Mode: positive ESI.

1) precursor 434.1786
152.0079 4
178.0838 6 C8H13NNaO2+
205.0836 65 C10H14NaO3+
224.0893 18 C9H15NNaO4+
233.0786 4 C11H14NaO4+
251.0892 4 C11H16NaO5+
252.0841 10 C10H15NNaO5+
434.1783 100 precursor
Assignment: Tentative composition C20H29NNaO8+. This ion alone may not settle the call. Estimated probability 0.73. Retention 820 s.

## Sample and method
Study organism: Streptomyces
Instrument: Q Exactive
Sample: extract: methanol
Dataset: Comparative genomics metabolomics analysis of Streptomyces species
